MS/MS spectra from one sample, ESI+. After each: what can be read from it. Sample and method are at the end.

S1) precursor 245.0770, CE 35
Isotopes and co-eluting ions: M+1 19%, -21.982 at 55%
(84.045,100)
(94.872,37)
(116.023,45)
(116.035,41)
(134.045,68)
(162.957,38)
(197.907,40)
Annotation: Best ion formula, uncertain: C9H13N2O6+. Class: Carboxylic acids and derivatives. tR 636 s.
Peak formulas, by exact mass: 134.045 C4H8NO4+ (C5H5NO2 lost); 116.035 C4H6NO3+ (C5H7NO3 lost); 84.045 C4H6NO+ (C5H7NO5 lost)
Chance of each structure for C9H12N2O6 [M+H]+: PyroGlu-Asp, O=C(O)CC(NC(=O)C1CCC(=O)N1)C(=O)O (16%); O=C(O)CN(CC(=O)O)C(=O)C1CCC(=O)N1 (3%); none of these (81%)

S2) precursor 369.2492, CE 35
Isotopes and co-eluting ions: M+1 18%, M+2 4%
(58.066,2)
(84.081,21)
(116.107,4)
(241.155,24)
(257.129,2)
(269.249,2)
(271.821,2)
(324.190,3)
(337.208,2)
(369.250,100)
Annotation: Best ion formula, uncertain: C18H33N4O4+. tR 667 s.
Peak formulas, by exact mass: 369.250 precursor; 241.155 C12H21N2O3+ (C6H12N2O lost); 116.107 C6H14NO+; 84.081 C5H10N+; 58.066 C3H8N+
Chance of each structure for C18H32N4O4 [M+H]+: CCOC(=O)C1CCCN1C(=O)C1CCCN1C(=O)C(N)CCCCN (in silico) (11%); none of these (89%)

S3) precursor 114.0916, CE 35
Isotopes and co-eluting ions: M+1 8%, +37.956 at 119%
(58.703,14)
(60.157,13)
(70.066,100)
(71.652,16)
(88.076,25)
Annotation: Ion C6H12NO+, likely [M+H]+ of C6H11NO; structure open. tR 599 s.
Peak formulas, by exact mass: 88.076 C4H10NO+ (C2H2 lost); 70.066 C4H8N+ (C2H4O lost)
Chance of each structure for C6H13NO2 [M+H-H2O]+: 4-(2-Hydroxyethyl)morpholine, OCCN1CCOCC1 (16%); none of these (84%)

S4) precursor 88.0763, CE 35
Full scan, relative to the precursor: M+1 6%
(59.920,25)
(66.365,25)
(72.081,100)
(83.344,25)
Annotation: Best ion formula, uncertain: C4H10NO+. tR 599 s.

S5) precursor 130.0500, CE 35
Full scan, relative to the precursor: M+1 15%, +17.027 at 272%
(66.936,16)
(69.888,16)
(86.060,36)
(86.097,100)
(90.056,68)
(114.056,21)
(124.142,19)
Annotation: Best ion formula, uncertain: C5H8NO3+. This scan alone may not settle the call. Some main peaks are unassigned, so the spectrum may be mixed. tR 616 s.

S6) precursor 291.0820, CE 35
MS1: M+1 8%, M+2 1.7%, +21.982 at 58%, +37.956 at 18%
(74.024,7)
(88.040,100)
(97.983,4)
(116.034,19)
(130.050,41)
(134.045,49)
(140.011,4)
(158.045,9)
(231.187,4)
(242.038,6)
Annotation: Best ion formula, uncertain: C10H15N2O8+. Another ion of the same compound would help confirm this. tR 619 s.
Peak formulas, by exact mass: 158.045 C6H8NO4+ (C4H7NO4 lost); 134.045 C4H8NO4+ (C6H7NO4 lost); 130.050 C5H8NO3+ (C5H7NO5 lost); 116.034 C4H6NO3+ (C6H9NO5 lost); 88.040 C3H6NO2+; 74.024 C2H4NO2+

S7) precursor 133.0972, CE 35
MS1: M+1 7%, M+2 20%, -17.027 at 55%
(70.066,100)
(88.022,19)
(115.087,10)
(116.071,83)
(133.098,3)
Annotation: Likely Ornithine, NCCCC(N)C(=O)O (C5H12N2O2, [M+H]+). Class: Carboxylic acids and derivatives. tR 650 s.
Peak formulas, by exact mass: 133.098 precursor; 116.071 C5H10NO2+ (NH3 lost); 115.087 C5H11N2O+ (H2O lost); 70.066 C4H8N+ (CH5NO2 lost)
Chance of each structure for C5H12N2O2 [M+H]+: Ornithine, NCCCC(N)C(=O)O (82%); none of these (18%)

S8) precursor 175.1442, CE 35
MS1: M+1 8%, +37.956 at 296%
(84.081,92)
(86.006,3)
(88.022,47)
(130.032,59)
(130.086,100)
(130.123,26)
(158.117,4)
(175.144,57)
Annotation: Ion C8H19N2O2+, likely [M+H]+ of C8H18N2O2; structure open. Class: Carboxylic acids and derivatives. tR 585 s.
Peak formulas, by exact mass: 175.144 precursor; 130.123 C7H16NO+ (CH3NO lost); 130.086 C6H12NO2+ (C2H7N lost); 84.081 C5H10N+ (C3H9NO2 lost)
Chance of each structure for C8H18N2O2 [M+H]+: N6,N6-Dimethyllysine, CN(C)CCCCC(N)C(=O)O (37%); 2-amino-6-(ethylamino)hexanoic acid, CCNCCCCC(N)C(=O)O (5%); none of these (58%)

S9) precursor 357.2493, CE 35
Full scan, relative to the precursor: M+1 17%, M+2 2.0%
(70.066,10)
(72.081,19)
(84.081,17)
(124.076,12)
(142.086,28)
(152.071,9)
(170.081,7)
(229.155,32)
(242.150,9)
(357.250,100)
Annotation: Best ion formula, uncertain: C17H33N4O4+. This spectrum alone may not be enough to confirm it. tR 639 s.
Peak formulas, by exact mass: 357.250 precursor; 242.150 C11H20N3O3+ (C6H13NO lost); 229.155 C11H21N2O3+ (C6H12N2O lost); 170.081 C8H12NO3+ (C9H21N3O lost); 152.071 C8H10NO2+; 142.086 C7H12NO2+; 124.076 C7H10NO+; 84.081 C5H10N+; 72.081 C4H10N+; 70.066 C4H8N+

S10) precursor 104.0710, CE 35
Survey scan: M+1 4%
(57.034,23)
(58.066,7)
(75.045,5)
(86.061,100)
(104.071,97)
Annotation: [M+H]+ of C4H9NO2; best candidate, uncertain: 3-aminoisobutanoic acid, CC(CN)C(=O)O. tR 636 s.
Peak formulas, by exact mass: 104.071 precursor; 86.061 C4H8NO+ (H2O lost); 75.045 C3H7O2+ (CH3N lost); 58.066 C3H8N+ (CH2O2 lost); 57.034 C3H5O+ (CH5NO lost)
Chance of each structure for C4H9NO2 [M+H]+: 3-aminoisobutanoic acid, CC(CN)C(=O)O (62%); none of these (38%)

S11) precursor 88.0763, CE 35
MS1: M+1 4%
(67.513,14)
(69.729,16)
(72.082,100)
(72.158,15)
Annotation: Composition C4H10NO+; not identified further. This scan alone may not settle the call. tR 646 s.

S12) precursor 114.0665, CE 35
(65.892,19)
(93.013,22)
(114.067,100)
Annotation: Composition C4H8N3O+; not identified further. This scan alone may not settle the call. The spectrum may be mixed. tR 605 s.

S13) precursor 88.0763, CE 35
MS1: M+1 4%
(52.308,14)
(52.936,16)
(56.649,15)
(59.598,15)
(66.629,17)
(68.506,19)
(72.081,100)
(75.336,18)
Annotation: Composition C4H10NO+; not identified further. This scan alone may not settle the call. Some main peaks are unassigned, so the spectrum may be mixed. tR 671 s.

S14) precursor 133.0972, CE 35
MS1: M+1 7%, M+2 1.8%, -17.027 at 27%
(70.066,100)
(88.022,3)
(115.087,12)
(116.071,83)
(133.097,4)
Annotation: Likely Ornithine, NCCCC(N)C(=O)O (C5H12N2O2, [M+H]+). Class: Carboxylic acids and derivatives. tR 674 s.
Peak formulas, by exact mass: 133.097 precursor; 116.071 C5H10NO2+ (NH3 lost); 115.087 C5H11N2O+ (H2O lost); 70.066 C4H8N+ (CH5NO2 lost)
Chance of each structure for C5H12N2O2 [M+H]+: Ornithine, NCCCC(N)C(=O)O (83%); none of these (17%)

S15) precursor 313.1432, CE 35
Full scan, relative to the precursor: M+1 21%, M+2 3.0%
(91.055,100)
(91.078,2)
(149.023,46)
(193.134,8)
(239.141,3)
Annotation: Likely Benzyl butyl phthalate, CCCCOC(=O)c1ccccc1C(=O)OCc1ccccc1 or a close isomer (C19H20O4, [M+H]+). Class: Benzene and substituted derivatives. tR 626 s.
Peak formulas, by exact mass: 149.023 C8H5O3+ (C11H16O lost); 91.055 C7H7+
Chance of each structure for C19H20O4 [M+H]+: Benzyl butyl phthalate, CCCCOC(=O)c1ccccc1C(=O)OCc1ccccc1 (86%); none of these (14%)

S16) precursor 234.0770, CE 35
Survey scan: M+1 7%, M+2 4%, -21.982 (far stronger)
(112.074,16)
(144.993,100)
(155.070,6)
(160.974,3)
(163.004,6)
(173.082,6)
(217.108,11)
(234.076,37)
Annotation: [M+Na]+ of C7H17NO4S; best candidate, uncertain: C[N+](C)(CCO)CCCS(=O)(=O)[O-]. Class: Organic sulfonic acids and derivatives. tR 656 s.
Peak formulas, by exact mass: 234.076 precursor; 163.004 C3H8NaO4S+ (C4H9N lost); 144.993 C3H6NaO3S+ (C4H11NO lost); 112.074 C4H11NNaO+ (C3H6O3S lost)
Chance of each structure for C7H17NO4S [M+Na]+: C[N+](C)(CCO)CCCS(=O)(=O)[O-] (59%); none of these (41%)

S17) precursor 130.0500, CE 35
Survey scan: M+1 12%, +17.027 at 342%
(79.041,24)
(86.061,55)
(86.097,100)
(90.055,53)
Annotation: Composition C5H8NO3+; not identified further. This scan alone may not settle the call. tR 582 s.

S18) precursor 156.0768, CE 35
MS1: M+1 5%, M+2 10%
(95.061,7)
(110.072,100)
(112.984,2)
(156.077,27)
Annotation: Likely histidine, NC(Cc1c[nH]cn1)C(=O)O (C6H9N3O2, [M+H]+). Class: Carboxylic acids and derivatives. tR 670 s.
Peak formulas, by exact mass: 156.077 precursor; 110.072 C5H8N3+ histidine immonium; 95.061 C5H7N2+ (CH3NO2 lost)
Chance of each structure for C6H9N3O2 [M+H]+: histidine, NC(Cc1c[nH]cn1)C(=O)O (89%); none of these (11%)

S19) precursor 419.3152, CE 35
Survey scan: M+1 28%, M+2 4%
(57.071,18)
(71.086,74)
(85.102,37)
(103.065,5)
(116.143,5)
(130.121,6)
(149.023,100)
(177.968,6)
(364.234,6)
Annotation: Ion C26H43O4+, likely [M+H]+ of C26H42O4; structure open. Class: Benzene and substituted derivatives. tR 663 s.
Peak formulas, by exact mass: 149.023 C8H5O3+; 85.102 C6H13+; 71.086 C5H11+; 57.071 C4H9+
Chance of each structure for C26H42O4 [M+H]+: Diisononyl phthalate, CC(C)CCCCCCOC(=O)c1ccccc1C(=O)OCCCCCCC(C)C (30%); Bis(3,5,5-trimethylhexyl) phthalate, CC(CCOC(=O)c1ccccc1C(=O)OCCC(C)CC(C)(C)C)CC(C)(C)C (5%); bis(2,4-dimethylheptyl) benzene-1,2-dicarboxylate, CCCC(C)CC(C)COC(=O)c1ccccc1C(=O)OCC(C)CC(C)CCC (3%); none of these (62%)

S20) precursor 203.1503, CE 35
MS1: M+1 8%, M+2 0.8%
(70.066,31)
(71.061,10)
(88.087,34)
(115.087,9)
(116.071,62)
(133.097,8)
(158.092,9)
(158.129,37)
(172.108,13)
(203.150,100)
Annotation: [M+H]+ of C8H18N4O2; best candidate, uncertain: Symmetric dimethylarginine, CN=C(NC)NCCCC(N)C(=O)O. Class: Carboxylic acids and derivatives. tR 595 s.
Peak formulas, by exact mass: 203.150 precursor; 172.108 C7H14N3O2+ (CH5N lost); 158.129 C7H16N3O+ (CH3NO lost); 158.092 C6H12N3O2+ (C2H7N lost); 133.097 C5H13N2O2+ (C3H6N2 lost); 116.071 C5H10NO2+ (C3H9N3 lost); 115.087 C5H11N2O+ (C3H8N2O lost); 88.087 C3H10N3+ (C5H9NO2 lost); 71.061 C3H7N2+ (C5H12N2O2 lost); 70.066 C4H8N+ (C4H11N3O2 lost)
Chance of each structure for C8H18N4O2 [M+H]+: Symmetric dimethylarginine, CN=C(NC)NCCCC(N)C(=O)O (53%); N,N-dimethylarginine, [H]N=C(NCCCC(N)C(=O)O)N(C)C (12%); none of these (35%)

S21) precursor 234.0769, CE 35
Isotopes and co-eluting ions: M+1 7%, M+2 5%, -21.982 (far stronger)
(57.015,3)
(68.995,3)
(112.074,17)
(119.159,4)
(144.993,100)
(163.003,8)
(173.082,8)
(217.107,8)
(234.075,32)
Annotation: [M+Na]+ of C7H17NO4S; best candidate, uncertain: C[N+](C)(CCO)CCCS(=O)(=O)[O-]. Class: Organic sulfonic acids and derivatives. tR 633 s.
Peak formulas, by exact mass: 234.075 precursor; 163.003 C3H8NaO4S+ (C4H9N lost); 144.993 C3H6NaO3S+ (C4H11NO lost); 112.074 C4H11NNaO+ (C3H6O3S lost)
Chance of each structure for C7H17NO4S [M+Na]+: C[N+](C)(CCO)CCCS(=O)(=O)[O-] (58%); none of these (42%)

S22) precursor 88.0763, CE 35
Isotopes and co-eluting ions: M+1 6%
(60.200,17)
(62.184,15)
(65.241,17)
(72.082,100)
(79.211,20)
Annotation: Composition C4H10NO+; not identified further. This scan alone may not settle the call. tR 623 s.

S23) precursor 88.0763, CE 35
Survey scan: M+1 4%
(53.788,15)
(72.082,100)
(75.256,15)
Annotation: Composition C4H10NO+; not identified further. This scan alone may not settle the call. tR 576 s.

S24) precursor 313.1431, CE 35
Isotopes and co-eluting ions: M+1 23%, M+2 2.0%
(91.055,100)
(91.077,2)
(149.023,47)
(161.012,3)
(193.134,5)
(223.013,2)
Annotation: Likely Benzyl butyl phthalate, CCCCOC(=O)c1ccccc1C(=O)OCc1ccccc1 or a close isomer (C19H20O4, [M+H]+). Class: Benzene and substituted derivatives. tR 657 s.
Peak formulas, by exact mass: 149.023 C8H5O3+ (C11H16O lost); 91.055 C7H7+
Chance of each structure for C19H20O4 [M+H]+: Benzyl butyl phthalate, CCCCOC(=O)c1ccccc1C(=O)OCc1ccccc1 (86%); none of these (14%)

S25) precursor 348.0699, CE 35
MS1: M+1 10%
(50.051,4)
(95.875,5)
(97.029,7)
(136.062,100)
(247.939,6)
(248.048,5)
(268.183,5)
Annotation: [M+H]+ of C10H14N5O7P; best candidate, uncertain: adenosine 5'-monophosphate, Nc1ncnc2c1ncn2C1OC(COP(=O)(O)O)C(O)C1O. tR 589 s.
Peak formulas, by exact mass: 97.029 C5H5O2+
Chance of each structure for C10H14N5O7P [M+H]+: adenosine 5'-monophosphate, Nc1ncnc2c1ncn2C1OC(COP(=O)(O)O)C(O)C1O (55%); 2'-Adenylic acid, Nc1ncnc2c1ncn2C1OC(CO)C(O)C1OP(=O)(O)O (8%); N=c1ncn(C2OC(COP(=O)(O)O)C(O)C2O)c2nc[nH]c12 (4%); none of these (33%)

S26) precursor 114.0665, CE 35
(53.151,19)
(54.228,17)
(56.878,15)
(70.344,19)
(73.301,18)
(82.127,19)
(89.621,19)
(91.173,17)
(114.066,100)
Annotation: Composition C4H8N3O+; not identified further. This scan alone may not settle the call. The spectrum may be mixed. tR 629 s.

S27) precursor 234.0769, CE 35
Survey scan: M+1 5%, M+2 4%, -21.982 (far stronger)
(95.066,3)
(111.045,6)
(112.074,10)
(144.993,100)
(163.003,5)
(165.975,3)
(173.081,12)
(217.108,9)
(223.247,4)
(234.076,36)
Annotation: [M+Na]+ of C7H17NO4S; best candidate, uncertain: C[N+](C)(CCO)CCCS(=O)(=O)[O-]. Class: Organic sulfonic acids and derivatives. tR 609 s.
Peak formulas, by exact mass: 234.076 precursor; 163.003 C3H8NaO4S+ (C4H9N lost); 144.993 C3H6NaO3S+ (C4H11NO lost); 112.074 C4H11NNaO+ (C3H6O3S lost); 111.045 C6H7O2+ (CH10NNaO2S lost)
Chance of each structure for C7H17NO4S [M+Na]+: C[N+](C)(CCO)CCCS(=O)(=O)[O-] (58%); none of these (42%)

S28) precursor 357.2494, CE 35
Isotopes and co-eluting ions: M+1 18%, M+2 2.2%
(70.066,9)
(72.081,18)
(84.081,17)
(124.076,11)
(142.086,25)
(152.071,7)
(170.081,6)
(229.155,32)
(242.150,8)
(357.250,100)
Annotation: Ion C17H33N4O4+, likely [M+H]+ of C17H32N4O4; structure open. This spectrum alone may not be enough to confirm it. tR 663 s.
Peak formulas, by exact mass: 357.250 precursor; 242.150 C11H20N3O3+ (C6H13NO lost); 229.155 C11H21N2O3+ (C6H12N2O lost); 170.081 C8H12NO3+ (C9H21N3O lost); 152.071 C8H10NO2+; 142.086 C7H12NO2+; 124.076 C7H10NO+; 84.081 C5H10N+; 72.081 C4H10N+; 70.066 C4H8N+

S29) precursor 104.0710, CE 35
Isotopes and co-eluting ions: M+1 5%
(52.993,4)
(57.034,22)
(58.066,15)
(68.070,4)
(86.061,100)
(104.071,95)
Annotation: [M+H]+ of C4H9NO2; best candidate, uncertain: 3-aminoisobutanoic acid, CC(CN)C(=O)O. tR 660 s.
Peak formulas, by exact mass: 104.071 precursor; 86.061 C4H8NO+ (H2O lost); 58.066 C3H8N+ (CH2O2 lost); 57.034 C3H5O+ (CH5NO lost)
Chance of each structure for C4H9NO2 [M+H]+: 3-aminoisobutanoic acid, CC(CN)C(=O)O (62%); none of these (38%)

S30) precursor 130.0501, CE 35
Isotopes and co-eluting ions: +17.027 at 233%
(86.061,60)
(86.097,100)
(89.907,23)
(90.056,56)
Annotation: Best ion formula, uncertain: C5H8NO3+. This scan alone may not settle the call. Some main peaks are unassigned, so the spectrum may be mixed. tR 639 s.

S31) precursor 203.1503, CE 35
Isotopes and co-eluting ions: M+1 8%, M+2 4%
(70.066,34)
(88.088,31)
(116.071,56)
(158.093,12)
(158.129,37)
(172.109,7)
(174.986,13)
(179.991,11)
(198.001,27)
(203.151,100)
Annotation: [M+H]+ of C8H18N4O2; best candidate, uncertain: Symmetric dimethylarginine, CN=C(NC)NCCCC(N)C(=O)O. Class: Carboxylic acids and derivatives. tR 619 s.
Peak formulas, by exact mass: 203.151 precursor; 172.109 C7H14N3O2+ (CH5N lost); 158.129 C7H16N3O+ (CH3NO lost); 158.093 C6H12N3O2+ (C2H7N lost); 116.071 C5H10NO2+ (C3H9N3 lost); 88.088 C3H10N3+ (C5H9NO2 lost); 70.066 C4H8N+ (C4H11N3O2 lost)
Chance of each structure for C8H18N4O2 [M+H]+: Symmetric dimethylarginine, CN=C(NC)NCCCC(N)C(=O)O (52%); N,N-dimethylarginine, [H]N=C(NCCCC(N)C(=O)O)N(C)C (12%); none of these (36%)

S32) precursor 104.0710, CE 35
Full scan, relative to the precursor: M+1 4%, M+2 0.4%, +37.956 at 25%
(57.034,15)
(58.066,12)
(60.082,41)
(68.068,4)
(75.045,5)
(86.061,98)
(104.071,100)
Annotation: Likely 3-aminoisobutanoic acid, CC(CN)C(=O)O (C4H9NO2, [M+H]+). Class: Carboxylic acids and derivatives. tR 589 s.
Peak formulas, by exact mass: 104.071 precursor; 86.061 C4H8NO+ (H2O lost); 75.045 C3H7O2+ (CH3N lost); 60.082 C3H10N+ (CO2 lost); 58.066 C3H8N+ (CH2O2 lost); 57.034 C3H5O+ (CH5NO lost)
Chance of each structure for C4H9NO2 [M+H]+: 3-aminoisobutanoic acid, CC(CN)C(=O)O (73%); none of these (27%)

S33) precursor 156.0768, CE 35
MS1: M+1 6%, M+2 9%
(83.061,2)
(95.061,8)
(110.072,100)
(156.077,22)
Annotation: Likely histidine, NC(Cc1c[nH]cn1)C(=O)O (C6H9N3O2, [M+H]+). Class: Carboxylic acids and derivatives. tR 646 s.
Peak formulas, by exact mass: 156.077 precursor; 110.072 C5H8N3+ histidine immonium; 95.061 C5H7N2+ (CH3NO2 lost)
Chance of each structure for C6H9N3O2 [M+H]+: histidine, NC(Cc1c[nH]cn1)C(=O)O (90%); none of these (10%)

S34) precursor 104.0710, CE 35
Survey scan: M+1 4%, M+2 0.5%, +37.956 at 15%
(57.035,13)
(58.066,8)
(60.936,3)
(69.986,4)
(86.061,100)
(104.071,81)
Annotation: [M+H]+ of C4H9NO2; best candidate, uncertain: 3-aminoisobutanoic acid, CC(CN)C(=O)O. tR 612 s.
Peak formulas, by exact mass: 104.071 precursor; 86.061 C4H8NO+ (H2O lost); 58.066 C3H8N+ (CH2O2 lost); 57.035 C3H5O+ (CH5NO lost)
Chance of each structure for C4H9NO2 [M+H]+: 3-aminoisobutanoic acid, CC(CN)C(=O)O (62%); none of these (38%)

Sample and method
Organism: Mus musculus
Instrument: Thermo Q Exactive Orbitrap
Preparation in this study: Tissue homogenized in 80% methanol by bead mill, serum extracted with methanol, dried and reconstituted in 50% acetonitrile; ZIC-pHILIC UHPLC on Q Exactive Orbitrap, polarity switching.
Material: fetal heart
Time: embryonic day 15
Genotype: Akita diabetic dam
Treatment: 13C-glucose infusion of dam for 3 hours
Health: diabetic pregnancy (hyperglycemic)
Title: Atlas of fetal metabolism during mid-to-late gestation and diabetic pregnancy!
